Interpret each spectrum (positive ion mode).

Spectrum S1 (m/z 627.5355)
203.2030/6
271.2577/10
313.3431/7
339.3037/100 = C25H39+
341.3872/6
345.2894/10
363.3272/6 = C24H43O2+
371.4305/8
Annotation: C41H71O4+; most likely C41H72O5 as [M+H-H2O]+. No structure assigned. Likely class: Glycerolipids. A better scan would help confirm this. RT 45.1 min.

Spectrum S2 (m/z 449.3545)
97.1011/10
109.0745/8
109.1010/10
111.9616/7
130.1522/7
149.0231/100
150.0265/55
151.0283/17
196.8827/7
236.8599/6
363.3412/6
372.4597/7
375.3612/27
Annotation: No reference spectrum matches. No confident formula. Low-mass fragments fit 109.1010 C8H13+, 97.1011 C7H13+. RT 45.2 min.

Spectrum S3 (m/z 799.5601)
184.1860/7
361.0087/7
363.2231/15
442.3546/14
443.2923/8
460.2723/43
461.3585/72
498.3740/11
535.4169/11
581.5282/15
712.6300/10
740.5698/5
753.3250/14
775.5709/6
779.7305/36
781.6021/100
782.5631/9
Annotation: Tentative composition C43H80N2O9P+. This ion alone may not settle the call. RT 45.9 min.

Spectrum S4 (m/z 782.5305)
102.0550/27 = C4H8NO2+
184.0730/100 = C5H15NO4P+
185.0763/12
186.0772/4
509.4689/9
583.5067/16 = C39H67O3+ loss of C4H10NO6P
Annotation: Tentative composition C43H77NO9P+. RT 45.9 min.

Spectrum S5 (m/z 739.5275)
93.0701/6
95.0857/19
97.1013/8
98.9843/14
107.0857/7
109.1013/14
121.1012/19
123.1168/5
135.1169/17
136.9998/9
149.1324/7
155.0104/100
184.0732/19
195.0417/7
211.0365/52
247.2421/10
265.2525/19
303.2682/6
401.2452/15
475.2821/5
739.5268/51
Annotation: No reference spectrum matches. Candidate ion formulas, none certain: C42H76O8P+ (100% of fragment height). Top candidate: [M+H]+ of C42H75O8P. Assuming C42H76O8P+: fragment formulas: 475.2821 C24H44O7P+, 401.2452 C21H38O5P+, 303.2682 C21H35O+, 265.2525 C18H33O+, 247.2421 C18H31+, 211.0365 C6H12O6P+, 195.0417 C6H12O5P+, 155.0104 C3H8O5P+, 149.1324 C11H17+, 136.9998 C3H6O4P+, 135.1169 C10H15+, 123.1168 C9H15+, 121.1012 C9H13+, 109.1013 C8H13+, 107.0857 C8H11+, 98.9843 H4O4P+, 97.1013 C7H13+, 95.0857 C7H11+, 93.0701 C7H9+. RT 46.0 min.

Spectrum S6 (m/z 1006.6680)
252.2689/15 = C17H34N+
264.2687/100 = C18H34N+
265.2723/8
282.2792/16 = C18H36NO+
504.5140/4 = C34H66NO+
Annotation: [M+H-H2O]+ of C52H97NO18; a weak lead is iGb3Cer d18:1/16:0, CCCCCCCCCCCCCC=CC(O)C(COC1OC(CO)C(OC2OC(CO)C(O)C(OC3OC(CO)C(O)C(O)C3O)C2O)C(O)C1O)NC(=O)CCCCCCCCCCCCCCC or something close to it. RT 46.1 min.
Ranked candidates for C52H97NO18 [M+H-H2O]+: CCCCCCCCCCCCCC=CC(O)C(COC1OC(CO)C(OC2OC(CO)C(OC3OC(CO)C(O)C(O)C3O)C(O)C2O)C(O)C1O)NC(=O)CCCCCCCCCCCCCCC: 0.24; iGb3Cer d18:1/16:0, CCCCCCCCCCCCCC=CC(O)C(COC1OC(CO)C(OC2OC(CO)C(O)C(OC3OC(CO)C(O)C(O)C3O)C2O)C(O)C1O)NC(=O)CCCCCCCCCCCCCCC: 0.06; CCCCCCCCCCCCCC=CC(O)C(COC1OC(COC2OC(COC3OC(CO)C(O)C(O)C3O)C(O)C(O)C2O)C(O)C(O)C1O)NC(=O)CCCCCCCCCCCCCCC: 0.04; something else: 0.66

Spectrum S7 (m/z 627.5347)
91.0542/36 = C7H7+
93.0699/55 = C7H9+
95.0855/100 = C7H11+
97.0647/11 = C6H9O+
97.1011/25 = C7H13+
105.0697/23 = C8H9+
107.0855/48 = C8H11+
109.1011/63 = C8H13+
111.1165/16 = C8H15+
117.0695/6 = C9H9+
119.0855/34 = C9H11+
121.1011/60 = C9H13+
123.1165/24 = C9H15+
131.0854/17 = C10H11+
133.1009/22 = C10H13+
135.1166/40 = C10H15+
137.1320/10 = C10H17+
145.1005/14 = C11H13+
147.1157/17
149.1322/19 = C11H17+
159.1161/11 = C12H15+
161.1325/10 = C12H17+
163.1481/14 = C12H19+
173.1318/7 = C13H17+
175.1479/10 = C13H19+
185.1325/6 = C14H17+
203.1798/8 = C15H23+
205.1946/8 = C15H25+
247.2427/12 = C18H31+
265.2515/13 = C18H33O+
271.2423/9 = C20H31+
339.2884/59 = C21H39O3+
341.3047/57 = C21H41O3+
395.3129/8
450.9781/7
627.5336/63 = C41H71O4+ (precursor)
Annotation: Tentative composition C41H71O4+. RT 46.1 min.

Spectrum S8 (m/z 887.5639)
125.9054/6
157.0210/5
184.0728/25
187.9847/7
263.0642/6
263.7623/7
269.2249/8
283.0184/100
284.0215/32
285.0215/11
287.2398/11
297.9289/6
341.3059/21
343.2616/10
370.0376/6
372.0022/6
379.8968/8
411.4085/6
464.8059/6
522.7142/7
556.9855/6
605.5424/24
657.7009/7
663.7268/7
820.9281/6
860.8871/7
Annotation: Tentative composition C47H84O13P+. A better scan would help confirm this. RT 46.4 min.

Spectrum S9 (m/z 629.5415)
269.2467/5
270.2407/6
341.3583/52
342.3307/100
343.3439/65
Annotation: Tentative composition C41H71O4+. What was isolated is the M+2 isotope of that ion. RT 46.5 min.

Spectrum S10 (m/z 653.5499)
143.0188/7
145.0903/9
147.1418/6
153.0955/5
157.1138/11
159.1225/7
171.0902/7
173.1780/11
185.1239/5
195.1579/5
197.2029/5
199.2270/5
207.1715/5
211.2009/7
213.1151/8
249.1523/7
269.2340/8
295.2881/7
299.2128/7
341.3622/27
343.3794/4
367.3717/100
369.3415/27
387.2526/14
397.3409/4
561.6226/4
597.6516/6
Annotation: Composition C43H73O4+; not identified further. A better scan would help confirm this. Much of the strong signal is not assigned to this ion. RT 47.0 min.

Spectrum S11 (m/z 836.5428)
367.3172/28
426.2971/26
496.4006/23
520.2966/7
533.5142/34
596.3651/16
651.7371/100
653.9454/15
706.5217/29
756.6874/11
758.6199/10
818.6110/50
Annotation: Composition C46H79NO10P+; not identified further. A better scan would help confirm this. RT 47.0 min.

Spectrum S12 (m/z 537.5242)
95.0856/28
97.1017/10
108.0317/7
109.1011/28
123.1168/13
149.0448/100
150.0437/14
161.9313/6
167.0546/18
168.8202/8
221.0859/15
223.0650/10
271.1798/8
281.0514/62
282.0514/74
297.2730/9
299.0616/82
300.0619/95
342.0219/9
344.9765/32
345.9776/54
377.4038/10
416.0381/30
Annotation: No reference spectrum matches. No confident formula. Low-mass fragments fit 123.1168 C9H15+, 109.1011 C8H13+, 97.1017 C7H13+, 95.0856 C7H11+. RT 47.4 min.

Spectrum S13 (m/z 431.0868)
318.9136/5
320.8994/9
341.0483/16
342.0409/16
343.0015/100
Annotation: Likely inorganic or metal-containing ion. A better scan would help confirm this. RT 47.6 min.

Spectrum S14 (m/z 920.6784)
252.2683/10 = C17H34N+
264.2683/100 = C18H34N+
282.2785/15 = C18H36NO+
520.5078/6 = C34H66NO2+
Annotation: C48H94N3O13+; most likely C48H90N2O13 as [M+NH4]+. No structure assigned. RT 47.8 min.
Ranked candidates for C48H90N2O13 [M+NH4]+: CCCCCCCCCCCCCC=CC(O)C(COC1OC(CO)C(OC2OC(CO)C(O)C(O)C2NC(C)=O)C(O)C1O)NC(=O)CCCCCCCCCCCCCCC (in silico): 0.09; CCCCCCCCCCCCCC=CC(O)C(COC1OC(CO)C(OC2OC(CO)C(O)C(O)C2O)C(O)C1NC(C)=O)NC(=O)CCCCCCCCCCCCCCC: 0.03; something else: 0.88

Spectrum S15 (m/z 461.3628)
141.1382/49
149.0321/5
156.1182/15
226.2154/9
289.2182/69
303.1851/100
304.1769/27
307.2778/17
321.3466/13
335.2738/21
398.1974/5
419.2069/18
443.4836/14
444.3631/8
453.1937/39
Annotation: Tentative composition C29H49O4+. A better scan would help confirm this. Much of the strong signal is not assigned to this ion. RT 48.3 min.

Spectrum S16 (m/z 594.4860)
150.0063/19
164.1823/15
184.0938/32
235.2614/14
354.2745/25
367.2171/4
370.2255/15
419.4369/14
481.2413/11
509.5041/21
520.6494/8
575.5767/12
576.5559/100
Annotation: Composition C32H69NO6P+; not identified further. A better scan would help confirm this. RT 49.0 min.

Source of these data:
Organism: Homo sapiens
Mass spectrometer: LTQ Orbitrap Velos
Treatment: mock infection
Strain: Calu-3
Material: cultured lung cells, lipid extract
Extract: MPLEx chloroform/methanol, organic phase (lipids)
Method: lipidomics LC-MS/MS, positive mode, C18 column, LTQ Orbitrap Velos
Time: 36 h
Dataset: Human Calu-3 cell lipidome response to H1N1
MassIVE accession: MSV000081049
